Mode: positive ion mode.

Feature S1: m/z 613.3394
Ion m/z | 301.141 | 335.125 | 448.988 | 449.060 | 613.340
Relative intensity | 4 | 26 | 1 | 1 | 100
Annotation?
[M+Na]+ of C26H54O14; a weak lead is HO-PEG13-OH, OCCOCCOCCOCCOCCOCCOCCOCCOCCOCCOCCOCCOCCO or something close to it. This ion alone may not settle the call. Retention time: 24 s.

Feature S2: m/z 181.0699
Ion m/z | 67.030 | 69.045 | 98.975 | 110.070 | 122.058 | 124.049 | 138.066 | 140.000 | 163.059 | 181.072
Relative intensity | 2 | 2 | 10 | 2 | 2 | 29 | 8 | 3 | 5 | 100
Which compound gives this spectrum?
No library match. No confident formula. Precursor loses H2O to 163.059. By mass alone: 110.070 C5H8N3+, 69.045 C3H5N2+. Retention time: 25 s.

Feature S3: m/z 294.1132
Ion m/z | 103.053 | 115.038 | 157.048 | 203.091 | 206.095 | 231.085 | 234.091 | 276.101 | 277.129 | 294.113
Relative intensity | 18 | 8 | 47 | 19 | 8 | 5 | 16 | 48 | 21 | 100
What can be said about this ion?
[M+H]+ of C18H15NO3, probably oxaprozin, O=C(O)CCc1nc(-c2ccccc2)c(-c2ccccc2)o1. Likely class: Azoles. This scan alone may not settle the call. Retention time: 28 s.
Peak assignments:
- 103.053 C8H7+
- 115.038 C5H7O3+
- 206.095 C15H12N+
- 234.091 C16H12NO+ (*Cc1nc(-c2ccccc2)c(-c2ccccc2)o1)
- 276.101 C18H14NO2+
- 294.113 C18H16NO3+ precursor
Candidates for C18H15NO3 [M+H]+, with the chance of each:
- 0.84 oxaprozin, O=C(O)CCc1nc(-c2ccccc2)c(-c2ccccc2)o1
- 0.16 not listed

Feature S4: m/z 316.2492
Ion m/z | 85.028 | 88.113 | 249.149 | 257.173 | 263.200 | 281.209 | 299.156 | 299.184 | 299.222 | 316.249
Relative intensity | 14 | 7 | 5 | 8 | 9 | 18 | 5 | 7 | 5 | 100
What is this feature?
Tentative composition C17H34NO4+. Retention time: 31 s.

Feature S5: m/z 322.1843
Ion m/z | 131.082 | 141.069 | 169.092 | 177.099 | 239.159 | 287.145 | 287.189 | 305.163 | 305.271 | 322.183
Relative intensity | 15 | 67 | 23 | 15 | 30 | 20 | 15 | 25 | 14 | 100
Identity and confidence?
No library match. No confident formula. Retention time: 31 s.

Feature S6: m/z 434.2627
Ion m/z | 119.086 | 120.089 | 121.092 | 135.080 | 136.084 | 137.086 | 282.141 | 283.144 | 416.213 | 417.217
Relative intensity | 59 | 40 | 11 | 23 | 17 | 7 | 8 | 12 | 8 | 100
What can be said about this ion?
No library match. No confident formula. By mass alone: 135.080 C9H11O+, 119.086 C9H11+. Retention time: 36 s.

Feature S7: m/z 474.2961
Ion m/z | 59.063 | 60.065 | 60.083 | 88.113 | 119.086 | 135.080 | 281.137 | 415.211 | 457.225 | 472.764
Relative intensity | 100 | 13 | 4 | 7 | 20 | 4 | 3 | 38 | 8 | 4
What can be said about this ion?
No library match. No confident formula. By mass alone: 119.086 C9H11+, 88.113 C5H14N+. Retention time: 43 s.

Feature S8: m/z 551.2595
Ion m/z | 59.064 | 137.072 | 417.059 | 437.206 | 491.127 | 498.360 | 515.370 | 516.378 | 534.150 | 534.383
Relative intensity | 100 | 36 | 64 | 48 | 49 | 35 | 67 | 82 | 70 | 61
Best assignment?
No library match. No confident formula. Retention time: 46 s.

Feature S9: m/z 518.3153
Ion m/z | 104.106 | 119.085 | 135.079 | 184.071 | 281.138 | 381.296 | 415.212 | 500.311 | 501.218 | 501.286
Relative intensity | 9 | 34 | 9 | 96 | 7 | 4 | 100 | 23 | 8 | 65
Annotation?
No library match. No confident formula. Precursor loses NH3 to 501.286. By mass alone: 119.085 C9H11+, 104.106 C5H14NO+. Retention time: 53 s.

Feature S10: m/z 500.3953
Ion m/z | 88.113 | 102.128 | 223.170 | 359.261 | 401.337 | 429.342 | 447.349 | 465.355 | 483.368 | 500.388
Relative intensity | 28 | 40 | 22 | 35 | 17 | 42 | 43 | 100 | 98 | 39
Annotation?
Tentative composition C28H54NO6+. Retention time: 56 s.
Peak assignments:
- 88.113 C5H14N+
- 102.128 C6H16N+
- 223.170 C14H23O2+
- 447.349 C28H47O4+
- 465.355 C28H49O5+
- 483.368 C28H51O6+
- 500.388 C28H54NO6+ precursor

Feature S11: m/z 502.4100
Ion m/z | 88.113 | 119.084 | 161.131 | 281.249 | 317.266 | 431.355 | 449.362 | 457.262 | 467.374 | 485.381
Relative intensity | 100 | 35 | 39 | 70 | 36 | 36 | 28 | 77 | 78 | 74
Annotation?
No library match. No confident formula. Precursor loses NH3 to 485.381, H2O + NH3 to 467.374. By mass alone: 161.131 C12H17+. Retention time: 59 s.

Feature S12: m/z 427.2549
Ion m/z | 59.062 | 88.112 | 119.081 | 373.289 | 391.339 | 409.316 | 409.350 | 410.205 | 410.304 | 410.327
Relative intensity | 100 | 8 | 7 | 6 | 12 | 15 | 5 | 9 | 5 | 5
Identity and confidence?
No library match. No confident formula. By mass alone: 119.081 C4H11N2O2+, 88.112 C5H14N+. Retention time: 64 s.

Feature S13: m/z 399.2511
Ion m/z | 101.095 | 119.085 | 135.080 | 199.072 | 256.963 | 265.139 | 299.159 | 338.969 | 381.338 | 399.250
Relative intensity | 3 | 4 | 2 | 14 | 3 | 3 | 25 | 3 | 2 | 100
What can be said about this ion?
Tentative composition C18H40O7P+. Retention time: 68 s.

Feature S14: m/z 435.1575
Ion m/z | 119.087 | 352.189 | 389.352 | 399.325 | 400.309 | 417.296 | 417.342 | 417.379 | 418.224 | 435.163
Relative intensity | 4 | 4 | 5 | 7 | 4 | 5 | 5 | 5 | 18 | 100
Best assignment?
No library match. No confident formula. Retention time: 68 s.

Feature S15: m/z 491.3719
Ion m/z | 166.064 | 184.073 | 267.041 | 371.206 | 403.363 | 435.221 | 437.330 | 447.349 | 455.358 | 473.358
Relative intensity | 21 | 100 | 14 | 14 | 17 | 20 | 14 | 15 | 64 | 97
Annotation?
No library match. No confident formula. Retention time: 69 s.

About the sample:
Study design: Macrophages from wild type and RAGE knockout mice were left untreated or exposed to BSA control, palmitate plus oleate, or conditioned media from adipocytes treated with BSA or palmitate plus oleate. The study examines how fatty acids and genotype affect macrophage lipid levels, with 4 replicates per group.
Method: QTOF positive mode
Run type: pooled QC
Title: Metabolomics Workbench ST000684 - GNPS - Effect of fatty acids on macrophage (wild type versus knockout) lipid levels
